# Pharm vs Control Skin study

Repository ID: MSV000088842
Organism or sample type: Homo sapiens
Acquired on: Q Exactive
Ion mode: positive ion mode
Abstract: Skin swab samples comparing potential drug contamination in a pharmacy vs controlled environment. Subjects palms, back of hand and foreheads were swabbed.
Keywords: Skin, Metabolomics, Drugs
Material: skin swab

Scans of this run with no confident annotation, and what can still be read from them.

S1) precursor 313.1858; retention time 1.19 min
151.0393: 1000 = C8H7O3+
133.0866: 260 = C6H13O3+
115.0511: 51
101.0603: 119 = C5H9O2+
89.0598: 389 = C4H9O2+
81.0338: 82 = C5H5O+
78.0193: 85
78.0152: 98
73.0940: 53
57.0341: 102 = C3H5O+
55.9031: 57
Result: C13H29O8+; most likely C13H28O8 as [M+H]+. No structure assigned. Likely class: Glycerolipids. A better scan would help confirm this. (p = 0.90).
Possible structures for C13H28O8 [M+H]+ (probability): OCCOCCOCCOCC(O)COCCOCCO (in silico) (11%) | OCCOCCOCCOCC(CO)OCCOCCO (7%) | OCCOCCOCC(COCCO)OCCOCCO (3%) | pentaerythritol ethoxylate (3/4 EO/OH), OCCOCC(COCCO)(COCCO)COCCO (3%) | other (76%)

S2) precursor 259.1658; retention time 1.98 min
216.1596: 118 = C11H22NO3+ (HNCO lost)
198.1488: 171 = C11H20NO2+ (CH3NO2 lost)
185.0808: 132 = C9H13O4+ (C3H10N2 lost)
181.1223: 144 = C11H17O2+ (CH6N2O2 lost)
181.0864: 111 = C10H13O3+ (C2H10N2O lost)
180.1387: 143 = C11H18NO+ (CH5NO3 lost)
167.0703: 466 = C9H11O3+ (C3H12N2O lost)
163.1118: 205 = C11H15O+ (CH8N2O3 lost)
155.1069: 129 = C9H15O2+
153.0914: 111 = C9H13O2+
141.0911: 120 = C8H13O2+
139.0755: 1000 = C8H11O2+
137.0962: 115 = C9H13O+
123.0802: 173 = C8H11O+
121.0653: 253 = C8H9O+
111.0806: 278 = C7H11O+
109.0650: 107 = C7H9O+
101.0600: 125 = C5H9O2+
99.0443: 281 = C5H7O2+
97.0284: 117 = C5H5O2+
95.0856: 154 = C7H11+
95.0492: 219 = C6H7O+
94.0652: 92 = C6H8N+
93.0699: 360 = C7H9+
78.0488: 95
71.0496: 100 = C4H7O+
61.0401: 136
55.0184: 97 = C3H3O+
Result: Best ion formula, uncertain: C12H23N2O4+. This ion alone may not settle the call. (p = 0.62)

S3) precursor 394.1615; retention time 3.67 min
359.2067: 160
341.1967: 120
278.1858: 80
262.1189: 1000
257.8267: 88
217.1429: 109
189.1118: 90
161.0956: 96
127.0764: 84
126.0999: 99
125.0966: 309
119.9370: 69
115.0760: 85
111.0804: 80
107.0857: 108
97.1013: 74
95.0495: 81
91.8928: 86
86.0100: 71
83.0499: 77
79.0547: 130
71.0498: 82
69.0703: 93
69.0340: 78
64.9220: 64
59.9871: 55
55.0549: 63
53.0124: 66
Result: Losses from the precursor: C5H8O4 to 262.1189. Low-mass fragments fit 125.0966 C8H13O+, 111.0804 C7H11O+, 107.0857 C8H11+, 97.1013 C7H13+, 95.0495 C6H7O+, 79.0547 C6H7+, 69.0703 C5H9+, 69.0340 C4H5O+. Candidate ion formulas, none certain: C18H24N3O7+ 0.32. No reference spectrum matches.

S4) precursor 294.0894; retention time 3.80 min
294.0894: 426 = C15H17ClNO3+ (precursor)
276.2059: 58
248.0477: 323 = C13H11ClNO2+ (C2H6O lost)
230.0823: 107 = C13H12NO3+ (C2H5Cl lost)
220.0527: 1000 = C12H11ClNO+ (C3H6O2 lost)
213.0792: 148 = C13H11NO2+•
212.0701: 34
192.0576: 32
184.0761: 95 = C12H10NO+
177.0113: 52 = C10H6ClO+
166.0943: 31
149.0156: 223 = C9H6Cl+
146.1058: 30
135.0801: 28
127.1123: 31
110.1061: 33
109.0650: 32
107.0861: 28
99.0445: 84 = C5H7O2+
96.0894: 31
84.0846: 26
81.0703: 31
71.0500: 29
Result: C15H17ClNO3+; most likely C15H16ClNO3 as [M+H]+. No structure assigned. (p = 0.83)

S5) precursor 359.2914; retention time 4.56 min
359.2915: 143 = C19H39N2O4+ (precursor)
312.3578: 41
312.3241: 84
312.2926: 76
226.2168: 1000 = C14H28NO+
153.0924: 43
125.0964: 110 = C8H13O+
119.0852: 49 = C9H11+
109.1016: 51 = C8H13+
107.0856: 77 = C8H11+
105.0704: 34
97.1012: 60 = C7H13+
97.0648: 37
93.0701: 69 = C7H9+
90.1281: 31
85.0655: 29
78.0816: 37
78.0777: 51
Result: C19H39N2O4+; most likely C19H38N2O4 as [M+H]+. No structure assigned. A better scan would help confirm this. (p = 0.76)

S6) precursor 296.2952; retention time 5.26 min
296.2953: 1000 = C19H38NO+ (precursor)
279.2322: 156
237.2218: 58 = C16H29O+ (C3H9N lost)
231.8019: 45
226.1974: 41
219.2107: 69 = C16H27+ (C3H11NO lost)
169.1224: 126
135.1171: 122 = C10H15+
127.1118: 198 = C8H15O+
125.0955: 52 = C8H13O+
123.1169: 59 = C9H15+
121.1014: 69 = C9H13+
113.1473: 51
109.1014: 150 = C8H13+
107.0856: 60 = C8H11+
97.1011: 70 = C7H13+
95.0857: 186 = C7H11+
93.0703: 66 = C7H9+
85.1013: 53 = C6H13+
83.0858: 74 = C6H11+
81.0700: 212 = C6H9+
78.0818: 59
78.0778: 50
71.0859: 83 = C5H11+
69.0703: 83 = C5H9+
67.0545: 110 = C5H7+
57.0704: 323 = C4H9+
55.0547: 55 = C4H7+
Result: The ion is C19H38NO+. A better scan would help confirm this. (p = 0.95)
